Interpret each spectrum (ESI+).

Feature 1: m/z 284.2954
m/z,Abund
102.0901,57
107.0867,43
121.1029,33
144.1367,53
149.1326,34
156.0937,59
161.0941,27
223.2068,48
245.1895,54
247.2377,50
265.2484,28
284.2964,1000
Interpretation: Tentative composition C18H38NO+. Eluted at 9.8 min.

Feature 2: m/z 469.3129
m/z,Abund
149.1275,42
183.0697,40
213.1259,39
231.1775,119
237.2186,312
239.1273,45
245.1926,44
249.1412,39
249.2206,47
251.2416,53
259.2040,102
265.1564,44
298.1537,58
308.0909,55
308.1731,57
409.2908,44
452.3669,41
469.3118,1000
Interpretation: Precursor loses C2H4O2 to 409.2908. Fragments with one fitting formula: 149.1275 C6H17N2O2+. Eluted at 9.1 min.

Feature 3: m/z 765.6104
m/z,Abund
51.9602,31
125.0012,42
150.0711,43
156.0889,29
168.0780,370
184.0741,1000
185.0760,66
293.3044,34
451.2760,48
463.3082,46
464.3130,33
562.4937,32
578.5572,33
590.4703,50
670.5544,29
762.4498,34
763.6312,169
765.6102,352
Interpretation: A weak lead: PC 33:0, C41H82NO8P, [M+NH4]+. Eluted at 9.6 min.
Fragment ions: 125.0012: C2H6O4P+; 168.0780: C5H15NO3P+; 184.0741: C5H15NO4P+; 765.6102: C41H86N2O8P+ (precursor)

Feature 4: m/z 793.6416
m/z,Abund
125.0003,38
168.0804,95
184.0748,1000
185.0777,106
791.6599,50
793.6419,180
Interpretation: C43H90N2O8P+; most likely C43H86NO8P as [M+NH4]+. No structure assigned. Likely class: Glycerophospholipids. Eluted at 9.7 min.
Fragment ions: 168.0804: C12H10N+; 793.6419: C43H90N2O8P+ (precursor)

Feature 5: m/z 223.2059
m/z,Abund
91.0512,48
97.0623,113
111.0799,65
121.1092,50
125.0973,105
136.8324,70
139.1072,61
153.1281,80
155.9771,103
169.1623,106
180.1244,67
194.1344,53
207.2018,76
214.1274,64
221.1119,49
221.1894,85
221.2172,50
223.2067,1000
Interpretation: Tentative composition C15H27O+. Eluted at 9.4 min.

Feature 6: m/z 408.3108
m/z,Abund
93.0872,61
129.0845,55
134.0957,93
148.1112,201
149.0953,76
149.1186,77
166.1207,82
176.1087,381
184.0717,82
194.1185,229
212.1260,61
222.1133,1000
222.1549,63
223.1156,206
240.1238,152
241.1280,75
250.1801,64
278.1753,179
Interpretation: C24H42NO4+; most likely C24H41NO4 as [M+H]+. No structure assigned. Eluted at 9.5 min.
Fragment ions: 134.0957: C9H12N+; 148.1112: C10H14N+; 149.0953: C10H13O+; 149.1186: C7H17O3+; 176.1087: C11H14NO+; 194.1185: C11H16NO2+; 222.1133: C12H16NO3+; 240.1238: C12H18NO4+; 250.1801: C15H24NO2+; 278.1753: C16H24NO3+

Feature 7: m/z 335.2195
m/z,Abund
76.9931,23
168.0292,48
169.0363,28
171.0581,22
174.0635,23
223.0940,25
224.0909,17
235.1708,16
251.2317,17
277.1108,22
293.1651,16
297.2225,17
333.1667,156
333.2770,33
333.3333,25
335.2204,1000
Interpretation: Tentative composition C18H32NaO4+. This ion alone may not settle the call. Eluted at 9.3 min.

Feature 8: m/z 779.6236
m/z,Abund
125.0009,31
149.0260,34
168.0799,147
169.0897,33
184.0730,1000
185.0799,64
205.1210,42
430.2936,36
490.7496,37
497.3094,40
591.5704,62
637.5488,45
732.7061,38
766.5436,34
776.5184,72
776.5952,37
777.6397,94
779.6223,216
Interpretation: A weak lead: PC 34:0, C42H84NO8P, [M+NH4]+. A better scan would help confirm this. Eluted at 9.5 min.
Fragment ions: 184.0730: C5H15NO4P+; 185.0799: C9H13O4+; 591.5704: C39H75O3+; 779.6223: C42H88N2O8P+ (precursor)

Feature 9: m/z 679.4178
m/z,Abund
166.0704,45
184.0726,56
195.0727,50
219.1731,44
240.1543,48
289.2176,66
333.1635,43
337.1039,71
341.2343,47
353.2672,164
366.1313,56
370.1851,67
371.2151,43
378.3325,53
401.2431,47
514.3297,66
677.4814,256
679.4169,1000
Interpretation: Tentative composition C39H60NaO8+. A better scan would help confirm this. Eluted at 9.1 min.
Fragment ions: 289.2176: C19H29O2+; 341.2343: C19H33O5+; 401.2431: C26H34NaO2+; 679.4169: C39H60NaO8+ (precursor)
Possible structures for C39H60O8 [M+Na]+ (probability): CC(C)(C)c1cc(CCC(=O)OCC(CO)(CO)COC(=O)CCc2cc(C(C)(C)C)c(O)c(C(C)(C)C)c2)cc(C(C)(C)C)c1O, p=27%; something else, p=73%

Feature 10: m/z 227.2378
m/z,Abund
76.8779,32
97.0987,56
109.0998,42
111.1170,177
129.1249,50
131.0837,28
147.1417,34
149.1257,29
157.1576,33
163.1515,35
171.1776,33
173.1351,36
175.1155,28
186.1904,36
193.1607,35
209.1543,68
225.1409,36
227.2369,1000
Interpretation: Ion formula C15H31O+; adduct and structure open. A better scan would help confirm this. Eluted at 9.7 min.

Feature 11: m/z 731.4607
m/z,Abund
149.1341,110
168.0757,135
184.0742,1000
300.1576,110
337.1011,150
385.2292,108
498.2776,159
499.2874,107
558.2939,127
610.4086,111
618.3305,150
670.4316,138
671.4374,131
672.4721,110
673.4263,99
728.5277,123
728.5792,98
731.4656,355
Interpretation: Precursor loses C2H4O2 to 671.4374. Fragments with one fitting formula: 149.1341 C11H17+. Eluted at 9.8 min.

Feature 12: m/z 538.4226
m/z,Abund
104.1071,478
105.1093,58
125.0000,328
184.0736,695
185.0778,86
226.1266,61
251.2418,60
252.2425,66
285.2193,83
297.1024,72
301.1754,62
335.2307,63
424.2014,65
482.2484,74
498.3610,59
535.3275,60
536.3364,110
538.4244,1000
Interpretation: A weak lead: LPC O-20:0, C28H60NO6P, [M+H]+. Eluted at 9.4 min.
Fragment ions: 104.1071: C5H14NO+; 125.0000: C2H6O4P+; 184.0736: C5H15NO4P+; 538.4244: C28H61NO6P+ (precursor)

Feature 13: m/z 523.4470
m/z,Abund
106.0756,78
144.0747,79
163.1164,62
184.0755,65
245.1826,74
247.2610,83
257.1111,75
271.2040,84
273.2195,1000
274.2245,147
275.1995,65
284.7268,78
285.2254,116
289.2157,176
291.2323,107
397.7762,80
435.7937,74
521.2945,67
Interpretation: Tentative composition C34H60NaO2+. Eluted at 9.2 min.
Fragment ions: 273.2195: C17H30NaO+

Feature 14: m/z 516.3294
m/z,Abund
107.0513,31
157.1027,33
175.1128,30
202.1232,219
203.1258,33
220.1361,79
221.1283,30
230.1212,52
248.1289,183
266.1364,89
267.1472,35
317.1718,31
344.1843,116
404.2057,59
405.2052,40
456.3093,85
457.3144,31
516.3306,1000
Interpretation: C28H47NNaO6+; most likely C28H47NO6 as [M+Na]+. No structure assigned. Eluted at 9.6 min.
Fragment ions: 157.1027: C12H13+; 175.1128: C12H15O+; 202.1232: C13H16NO+; 248.1289: C14H18NO3+; 266.1364: C12H21NNaO4+; 317.1718: C17H26NaO4+; 344.1843: C18H27NNaO4+; 404.2057: C20H31NNaO6+; 456.3093: C26H43NNaO4+ (loss of C2H4O2); 516.3306: C28H47NNaO6+ (precursor)

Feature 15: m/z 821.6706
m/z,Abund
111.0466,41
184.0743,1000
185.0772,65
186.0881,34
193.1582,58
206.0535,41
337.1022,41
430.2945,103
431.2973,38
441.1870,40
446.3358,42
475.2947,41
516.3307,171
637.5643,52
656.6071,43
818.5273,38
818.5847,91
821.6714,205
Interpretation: Tentative composition C45H94N2O8P+. Eluted at 9.5 min.
Fragment ions: 184.0743: C5H15NO4P+; 193.1582: C13H21O+; 637.5643: C35H78N2O5P+; 821.6714: C45H94N2O8P+ (precursor)

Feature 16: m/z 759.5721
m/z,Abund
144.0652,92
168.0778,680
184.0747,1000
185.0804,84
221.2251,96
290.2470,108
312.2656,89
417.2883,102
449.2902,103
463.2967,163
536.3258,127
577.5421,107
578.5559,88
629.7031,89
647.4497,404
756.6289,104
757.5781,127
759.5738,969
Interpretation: Tentative composition C42H81NO8P+. What was isolated is the M+1 isotope of that ion. Eluted at 9.6 min.

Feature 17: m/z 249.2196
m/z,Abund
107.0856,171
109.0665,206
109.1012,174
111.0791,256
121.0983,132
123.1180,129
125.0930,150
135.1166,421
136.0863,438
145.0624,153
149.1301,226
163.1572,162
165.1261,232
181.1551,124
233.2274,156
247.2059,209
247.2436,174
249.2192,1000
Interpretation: C15H30NaO+; most likely C15H30O as [M+Na]+. No structure assigned. This ion alone may not settle the call. Eluted at 9.7 min.
Fragment ions: 109.1012: C8H13+; 111.0791: C5H12NaO+; 123.1180: C9H15+; 125.0930: C6H14NaO+; 165.1261: C9H18NaO+ (loss of C6H12); 181.1551: C10H22NaO+ (loss of C5H8); 249.2192: C15H30NaO+ (precursor)

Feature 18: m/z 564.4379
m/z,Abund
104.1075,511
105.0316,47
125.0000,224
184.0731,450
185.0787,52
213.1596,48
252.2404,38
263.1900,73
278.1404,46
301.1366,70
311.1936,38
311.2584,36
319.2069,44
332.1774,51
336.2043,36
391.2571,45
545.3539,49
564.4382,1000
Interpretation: A weak lead: LPC O-22:1, C30H62NO6P, [M+H]+. Eluted at 9.5 min.
Fragment ions: 104.1075: C5H14NO+; 125.0000: C2H6O4P+; 184.0731: C5H15NO4P+; 311.2584: C19H35O3+; 564.4382: C30H63NO6P+ (precursor)

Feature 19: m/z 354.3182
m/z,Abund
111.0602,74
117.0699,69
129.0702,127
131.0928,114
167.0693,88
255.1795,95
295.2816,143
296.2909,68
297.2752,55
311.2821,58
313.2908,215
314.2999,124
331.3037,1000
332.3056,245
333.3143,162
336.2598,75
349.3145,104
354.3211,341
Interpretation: Fragments with one fitting formula: 129.0702 C10H9+, 117.0699 C9H9+. Eluted at 9.6 min.

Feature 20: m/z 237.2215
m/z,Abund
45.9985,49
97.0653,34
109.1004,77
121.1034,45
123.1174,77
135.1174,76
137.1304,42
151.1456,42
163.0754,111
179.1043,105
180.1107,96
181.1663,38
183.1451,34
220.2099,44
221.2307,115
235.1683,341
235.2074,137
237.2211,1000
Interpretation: C16H29O+; most likely C16H28O as [M+H]+. No structure assigned. Eluted at 9.4 min.

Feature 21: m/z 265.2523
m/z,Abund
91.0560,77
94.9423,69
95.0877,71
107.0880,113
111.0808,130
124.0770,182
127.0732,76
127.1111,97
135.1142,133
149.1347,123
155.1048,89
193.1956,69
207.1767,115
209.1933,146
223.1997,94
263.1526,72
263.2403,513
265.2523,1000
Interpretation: Tentative composition C18H33O+. Eluted at 9.5 min.

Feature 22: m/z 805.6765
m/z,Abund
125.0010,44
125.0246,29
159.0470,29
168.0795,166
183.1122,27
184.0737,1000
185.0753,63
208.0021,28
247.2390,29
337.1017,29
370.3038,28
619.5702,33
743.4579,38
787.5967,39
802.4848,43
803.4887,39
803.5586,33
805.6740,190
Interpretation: Tentative composition C45H94N2O7P+. Eluted at 9.7 min.
Fragment ions: 125.0010: C2H6O4P+; 168.0795: C5H15NO3P+; 184.0737: C5H15NO4P+; 805.6740: C45H94N2O7P+ (precursor)

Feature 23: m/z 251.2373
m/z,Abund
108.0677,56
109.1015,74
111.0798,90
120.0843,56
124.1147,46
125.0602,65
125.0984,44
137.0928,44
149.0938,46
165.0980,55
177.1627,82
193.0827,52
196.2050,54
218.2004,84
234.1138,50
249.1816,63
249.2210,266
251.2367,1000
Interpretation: Ion formula C17H31O+; adduct and structure open. A better scan would help confirm this. Eluted at 9.7 min.

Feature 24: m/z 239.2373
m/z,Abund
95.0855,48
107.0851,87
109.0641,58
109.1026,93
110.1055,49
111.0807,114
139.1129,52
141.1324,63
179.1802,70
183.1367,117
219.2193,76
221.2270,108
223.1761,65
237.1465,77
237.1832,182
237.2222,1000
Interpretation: Ion formula C16H31O+; adduct and structure open. Eluted at 9.6 min.

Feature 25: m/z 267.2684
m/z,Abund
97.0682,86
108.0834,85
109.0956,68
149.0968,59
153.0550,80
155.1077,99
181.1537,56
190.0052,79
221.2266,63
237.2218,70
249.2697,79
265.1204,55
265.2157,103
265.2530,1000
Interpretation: Tentative composition C18H35O+. A better scan would help confirm this. Eluted at 9.9 min.

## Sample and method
Sample origin: Tunicata
MS platform: Bruker Maxis qTOF
Study design: Extracts of South African tunicates were profiled by LC-MS/MS for molecular networking. The runs are individual collected specimens with no designed comparison.
Preparation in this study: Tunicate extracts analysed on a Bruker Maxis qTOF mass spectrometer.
Sample metadata: material: tunicate extract; setting: South Africa marine collection; method: Bruker Maxis qTOF
Data set: South African Tunicate Collection
Accession: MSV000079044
